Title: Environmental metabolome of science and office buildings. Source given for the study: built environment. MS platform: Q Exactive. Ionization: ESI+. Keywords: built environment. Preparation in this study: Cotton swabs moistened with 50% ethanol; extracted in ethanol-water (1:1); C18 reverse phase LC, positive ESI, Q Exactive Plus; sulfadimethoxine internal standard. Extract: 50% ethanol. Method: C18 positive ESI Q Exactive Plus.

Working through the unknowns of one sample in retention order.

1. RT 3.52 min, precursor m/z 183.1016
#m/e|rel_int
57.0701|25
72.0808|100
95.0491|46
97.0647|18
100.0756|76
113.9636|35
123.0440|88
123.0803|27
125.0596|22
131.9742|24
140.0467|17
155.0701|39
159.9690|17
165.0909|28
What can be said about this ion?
Composition C10H15O3+; not identified further. Confidence 0.99.
Peaks: m/z 165.0909 C10H13O2+ (H2O lost); m/z 155.0701 C8H11O3+ (C2H4 lost); m/z 140.0467 C7H8O3+•; m/z 125.0596 C7H9O2+ (C3H6O lost); m/z 123.0803 C8H11O+ (C2H4O2 lost); m/z 123.0440 C7H7O2+ (C3H8O lost); m/z 97.0647 C6H9O+ (C4H6O2 lost); m/z 95.0491 C6H7O+ (C4H8O2 lost); m/z 57.0701 C4H9+ (C6H6O3 lost)

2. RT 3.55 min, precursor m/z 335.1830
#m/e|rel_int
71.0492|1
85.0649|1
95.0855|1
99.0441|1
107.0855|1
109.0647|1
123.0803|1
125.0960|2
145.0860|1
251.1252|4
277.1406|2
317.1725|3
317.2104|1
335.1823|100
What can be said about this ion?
Best ion formula, uncertain: C17H28NaO5+. A better scan would help confirm this. Confidence 0.72.
Peaks: m/z 335.1823 precursor; m/z 317.1725 C17H26NaO4+ (H2O lost); m/z 277.1406 C14H22NaO4+ (C3H6O lost); m/z 251.1252 C12H20NaO4+ (C5H8O lost); m/z 145.0860 C7H13O3+ (C10H15NaO2 lost); m/z 123.0803 C8H11O+; m/z 109.0647 C7H9O+; m/z 107.0855 C8H11+; m/z 99.0441 C5H7O2+; m/z 95.0855 C7H11+; m/z 85.0649 C5H9O+; m/z 71.0492 C4H7O+

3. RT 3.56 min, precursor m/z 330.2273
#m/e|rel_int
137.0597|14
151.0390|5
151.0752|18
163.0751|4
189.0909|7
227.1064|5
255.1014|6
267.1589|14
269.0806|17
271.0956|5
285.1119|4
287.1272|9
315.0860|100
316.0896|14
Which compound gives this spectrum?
Likely formula C17H28O5 ([M+NH4]+, ion C17H32NO5+). Much of the strong signal is not assigned to this ion.
